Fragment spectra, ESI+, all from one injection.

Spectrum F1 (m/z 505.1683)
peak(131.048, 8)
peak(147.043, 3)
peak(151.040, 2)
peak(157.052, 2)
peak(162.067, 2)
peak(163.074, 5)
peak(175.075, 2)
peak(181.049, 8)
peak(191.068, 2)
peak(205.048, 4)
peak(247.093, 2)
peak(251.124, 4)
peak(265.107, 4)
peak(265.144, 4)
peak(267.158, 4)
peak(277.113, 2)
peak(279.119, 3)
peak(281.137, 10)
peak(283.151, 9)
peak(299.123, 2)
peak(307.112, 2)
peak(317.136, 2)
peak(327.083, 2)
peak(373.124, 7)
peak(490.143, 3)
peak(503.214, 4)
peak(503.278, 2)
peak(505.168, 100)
Neutral losses: C5H8O4 to 373.124. Candidate ion formulas, none certain: C20H29N2O13+ 0.11. It comes off at 3.5 min.

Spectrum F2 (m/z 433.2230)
peak(107.050, 30) (C7H7O+)
peak(125.061, 8) (C7H9O2+)
peak(125.097, 14)
peak(131.050, 20) (C9H7O+)
peak(133.065, 9) (C9H9O+)
peak(135.081, 9) (C9H11O+)
peak(147.081, 8) (C10H11O+)
peak(151.073, 7)
peak(153.090, 11) (C9H13O2+)
peak(159.081, 6) (C11H11O+)
peak(161.096, 6) (C11H13O+)
peak(167.069, 10) (C9H11O3+)
peak(167.107, 6) (C10H15O2+)
peak(173.058, 6) (C11H9O2+)
peak(173.096, 10) (C12H13O+)
peak(181.048, 7) (C9H9O4+)
peak(187.113, 8) (C13H15O+)
peak(203.069, 7) (C12H11O3+)
peak(209.116, 7) (C12H17O3+)
peak(227.128, 7) (C12H19O4+)
peak(245.137, 10) (C12H21O5+)
peak(307.169, 8) (C21H23O2+)
peak(415.217, 8)
peak(417.224, 16)
peak(419.240, 6)
peak(431.167, 8)
peak(431.204, 17)
peak(433.222, 100) (C24H33O7+ (precursor))
Tentative composition C24H33O7+. It comes off at 4.7 min.

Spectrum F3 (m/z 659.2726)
peak(107.049, 9) (C7H7O+)
peak(121.065, 5) (C8H9O+)
peak(123.043, 5) (C7H7O2+)
peak(137.060, 20) (C8H9O2+)
peak(149.094, 5) (C10H13O+)
peak(167.069, 9) (C9H11O3+)
peak(175.072, 6)
peak(177.053, 6) (C10H9O3+)
peak(179.074, 5)
peak(181.050, 100) (C9H9O4+)
peak(182.054, 6)
peak(189.091, 6) (C12H13O2+)
peak(199.061, 5) (C9H11O5+)
peak(233.082, 8) (C13H13O4+)
peak(329.103, 6) (C18H17O6+)
peak(331.150, 7) (C26H19+)
peak(333.168, 8) (C19H25O5+)
peak(335.184, 13) (C19H27O5+)
peak(343.102, 5) (C15H19O9+)
peak(349.166, 6) (C19H25O6+)
peak(349.198, 10)
peak(351.179, 8) (C19H27O6+)
peak(351.219, 13) (C20H31O5+)
peak(375.175, 5)
peak(391.207, 9) (C22H31O6+)
peak(639.319, 8)
peak(656.386, 7)
peak(657.302, 10)
Likely formula C34H42O13 ([M+H]+, ion C34H43O13+). This scan alone may not settle the call. It comes off at 4.7 min.
Candidates for C34H42O13 [M+H]+, with the chance of each: COc1cc(C(=O)OCC2OC(OC(CCc3ccc(O)cc3)CC(O)CCc3ccc(O)cc3)C(O)C(O)C2O)cc(OC)c1O (in silico), p=14% | something else, p=86%

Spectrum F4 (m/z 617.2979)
peak(93.071, 17) (C7H9+)
peak(107.050, 27) (C7H7O+)
peak(121.065, 61) (C8H9O+)
peak(122.067, 7)
peak(133.066, 7) (C9H9O+)
peak(139.075, 100) (C8H11O2+)
peak(140.080, 10)
peak(147.079, 5) (C10H11O+)
peak(157.085, 11) (C8H13O3+)
peak(181.051, 7) (C9H9O4+)
peak(187.113, 15) (C13H15O+)
peak(269.937, 5)
peak(281.152, 7) (C19H21O2+)
peak(283.118, 7) (C14H19O6+)
peak(289.943, 8)
peak(301.128, 23) (C14H21O7+)
peak(351.216, 8) (C20H31O5+)
peak(393.971, 17)
peak(413.977, 11)
peak(415.971, 6)
peak(455.990, 12)
peak(475.995, 16)
peak(477.990, 26)
peak(540.008, 74)
peak(558.019, 25)
peak(614.354, 7)
peak(615.338, 6)
peak(617.304, 7)
Tentative composition C33H45O11+. It comes off at 4.8 min.

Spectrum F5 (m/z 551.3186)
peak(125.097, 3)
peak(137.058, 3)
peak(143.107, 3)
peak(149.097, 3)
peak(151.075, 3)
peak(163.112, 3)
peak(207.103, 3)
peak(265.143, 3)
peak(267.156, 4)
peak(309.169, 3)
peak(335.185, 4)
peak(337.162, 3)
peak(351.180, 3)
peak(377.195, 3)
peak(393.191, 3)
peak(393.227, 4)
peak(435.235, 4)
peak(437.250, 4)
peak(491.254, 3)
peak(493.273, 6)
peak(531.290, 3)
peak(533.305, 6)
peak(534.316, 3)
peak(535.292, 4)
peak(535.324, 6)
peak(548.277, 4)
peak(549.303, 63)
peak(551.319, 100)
Neutral losses: H2O to 533.305. Candidate ion formulas, none certain: C25H47N2O11+ 0.23. It comes off at 4.9 min.

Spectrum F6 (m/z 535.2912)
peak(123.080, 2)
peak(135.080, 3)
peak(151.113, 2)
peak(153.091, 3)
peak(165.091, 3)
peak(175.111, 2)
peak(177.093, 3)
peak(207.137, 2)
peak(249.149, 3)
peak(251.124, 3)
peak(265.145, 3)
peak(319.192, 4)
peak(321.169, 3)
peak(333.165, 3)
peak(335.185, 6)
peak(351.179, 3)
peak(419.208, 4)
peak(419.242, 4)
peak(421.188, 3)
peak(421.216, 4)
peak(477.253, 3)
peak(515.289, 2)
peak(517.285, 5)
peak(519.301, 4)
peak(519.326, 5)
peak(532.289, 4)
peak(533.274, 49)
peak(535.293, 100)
Candidate ion formulas, none certain: C29H43O9+ 0.31. It comes off at 5.0 min.

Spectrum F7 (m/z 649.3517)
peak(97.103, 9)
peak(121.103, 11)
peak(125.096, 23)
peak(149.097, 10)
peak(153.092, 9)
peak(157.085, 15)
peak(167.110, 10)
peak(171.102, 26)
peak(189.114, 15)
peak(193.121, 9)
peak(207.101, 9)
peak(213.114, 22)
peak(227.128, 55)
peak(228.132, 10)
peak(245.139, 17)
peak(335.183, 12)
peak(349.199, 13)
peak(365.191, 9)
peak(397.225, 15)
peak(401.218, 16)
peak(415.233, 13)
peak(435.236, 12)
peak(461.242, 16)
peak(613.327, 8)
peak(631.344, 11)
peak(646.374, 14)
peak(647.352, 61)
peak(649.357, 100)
Neutral losses: H2O to 631.344, 2 H2O to 613.327. By mass alone: 121.103 C9H13+, 97.103 C7H13+. It comes off at 5.7 min.

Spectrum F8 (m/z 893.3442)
peak(117.033, 3)
peak(137.061, 13) (C8H9O2+)
peak(145.029, 13) (C9H5O2+)
peak(151.076, 4)
peak(163.075, 3)
peak(177.055, 100) (C10H9O3+)
peak(178.059, 9)
peak(189.090, 2)
peak(201.056, 6) (C12H9O3+)
peak(203.109, 5) (C13H15O2+)
peak(247.061, 5) (C13H11O5+)
peak(297.113, 3)
peak(315.122, 2)
peak(355.119, 5)
peak(475.215, 4)
peak(890.497, 2)
peak(891.472, 5)
Likely formula C50H52O15 ([M+H]+, ion C50H53O15+). It comes off at 6.1 min.

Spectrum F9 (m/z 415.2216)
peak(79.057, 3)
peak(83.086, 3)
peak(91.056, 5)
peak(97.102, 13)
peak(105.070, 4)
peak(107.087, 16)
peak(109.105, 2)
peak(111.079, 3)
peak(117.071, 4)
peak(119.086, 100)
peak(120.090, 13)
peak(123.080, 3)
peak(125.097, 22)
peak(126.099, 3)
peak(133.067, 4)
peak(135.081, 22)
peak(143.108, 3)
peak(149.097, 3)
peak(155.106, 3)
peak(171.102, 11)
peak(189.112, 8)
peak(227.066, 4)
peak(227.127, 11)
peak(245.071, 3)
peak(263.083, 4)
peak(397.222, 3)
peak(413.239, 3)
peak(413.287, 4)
By mass alone: 107.087 C8H11+, 97.102 C7H13+. Candidate ion formulas, none certain: C23H31N2O5+ 0.12. It comes off at 6.4 min.

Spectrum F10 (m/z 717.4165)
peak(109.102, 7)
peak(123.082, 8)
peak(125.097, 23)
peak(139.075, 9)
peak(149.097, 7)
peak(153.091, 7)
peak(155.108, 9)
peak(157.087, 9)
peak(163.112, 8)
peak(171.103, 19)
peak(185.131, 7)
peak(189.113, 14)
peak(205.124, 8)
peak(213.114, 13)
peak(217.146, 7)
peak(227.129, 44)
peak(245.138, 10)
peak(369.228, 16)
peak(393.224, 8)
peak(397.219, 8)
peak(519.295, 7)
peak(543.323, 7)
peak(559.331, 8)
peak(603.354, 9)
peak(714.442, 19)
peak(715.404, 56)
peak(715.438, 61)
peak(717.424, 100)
By mass alone: 109.102 C8H13+. It comes off at 6.9 min.

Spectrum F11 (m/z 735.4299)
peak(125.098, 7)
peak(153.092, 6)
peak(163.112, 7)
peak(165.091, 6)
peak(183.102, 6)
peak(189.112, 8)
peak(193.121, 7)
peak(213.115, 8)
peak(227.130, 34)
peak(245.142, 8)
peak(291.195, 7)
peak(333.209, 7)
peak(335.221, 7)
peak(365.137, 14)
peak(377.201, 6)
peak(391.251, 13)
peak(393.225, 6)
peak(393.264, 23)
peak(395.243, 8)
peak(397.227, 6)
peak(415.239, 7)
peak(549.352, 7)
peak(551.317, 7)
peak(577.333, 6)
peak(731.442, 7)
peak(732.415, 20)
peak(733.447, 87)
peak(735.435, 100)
No annotation. It comes off at 7.1 min.

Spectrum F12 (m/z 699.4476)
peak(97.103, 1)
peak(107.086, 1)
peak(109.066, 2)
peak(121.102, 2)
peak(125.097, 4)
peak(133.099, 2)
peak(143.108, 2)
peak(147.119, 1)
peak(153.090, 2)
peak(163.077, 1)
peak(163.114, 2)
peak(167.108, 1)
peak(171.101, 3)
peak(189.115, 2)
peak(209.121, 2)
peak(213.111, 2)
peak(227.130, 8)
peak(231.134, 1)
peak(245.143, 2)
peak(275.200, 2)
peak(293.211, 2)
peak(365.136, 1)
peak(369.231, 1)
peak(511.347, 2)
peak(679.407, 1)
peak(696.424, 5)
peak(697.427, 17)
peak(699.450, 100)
By mass alone: 143.108 C8H15O2+, 97.103 C7H13+. Candidate ion formulas, none certain: C43H57F2N4O2+ 0.16. It comes off at 7.2 min.

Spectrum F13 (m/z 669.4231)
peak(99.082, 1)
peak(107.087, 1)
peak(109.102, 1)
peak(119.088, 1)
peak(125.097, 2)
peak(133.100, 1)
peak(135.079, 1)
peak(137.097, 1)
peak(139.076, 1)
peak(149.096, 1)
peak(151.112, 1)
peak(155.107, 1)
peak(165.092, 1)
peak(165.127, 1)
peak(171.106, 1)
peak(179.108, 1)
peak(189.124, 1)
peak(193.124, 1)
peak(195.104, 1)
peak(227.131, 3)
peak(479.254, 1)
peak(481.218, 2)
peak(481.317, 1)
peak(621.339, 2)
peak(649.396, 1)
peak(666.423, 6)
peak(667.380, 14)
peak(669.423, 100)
By mass alone: 109.102 C8H13+, 107.087 C8H11+. It comes off at 7.3 min.

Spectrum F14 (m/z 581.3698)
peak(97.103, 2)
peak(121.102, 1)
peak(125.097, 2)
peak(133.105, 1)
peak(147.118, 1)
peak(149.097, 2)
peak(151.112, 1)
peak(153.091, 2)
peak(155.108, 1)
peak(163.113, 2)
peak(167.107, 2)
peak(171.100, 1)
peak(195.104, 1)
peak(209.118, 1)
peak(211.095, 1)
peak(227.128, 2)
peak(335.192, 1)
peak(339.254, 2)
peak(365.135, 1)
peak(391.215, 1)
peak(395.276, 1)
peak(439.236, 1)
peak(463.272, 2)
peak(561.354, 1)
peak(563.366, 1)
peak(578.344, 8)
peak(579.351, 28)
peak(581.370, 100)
Candidate ion formulas, none certain: C32H53O9+ 0.35. It comes off at 7.3 min.

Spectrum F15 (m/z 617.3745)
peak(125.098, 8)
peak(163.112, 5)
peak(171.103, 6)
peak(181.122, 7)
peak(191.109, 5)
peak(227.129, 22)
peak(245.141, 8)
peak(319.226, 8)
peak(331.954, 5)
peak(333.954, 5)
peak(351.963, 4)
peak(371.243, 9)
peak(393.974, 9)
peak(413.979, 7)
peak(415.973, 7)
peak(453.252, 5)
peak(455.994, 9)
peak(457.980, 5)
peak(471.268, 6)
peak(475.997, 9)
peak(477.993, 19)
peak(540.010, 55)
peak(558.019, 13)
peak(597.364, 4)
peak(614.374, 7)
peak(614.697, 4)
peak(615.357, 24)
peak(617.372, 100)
Unknown. It comes off at 7.6 min.

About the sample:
Organism or sample type: Homo sapiens
Instrument: maXis
Preparation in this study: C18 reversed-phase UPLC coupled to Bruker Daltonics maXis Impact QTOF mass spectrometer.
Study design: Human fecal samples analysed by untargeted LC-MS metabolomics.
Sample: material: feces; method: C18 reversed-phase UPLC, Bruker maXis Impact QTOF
Project: ONR - Human- QTOF
Accession: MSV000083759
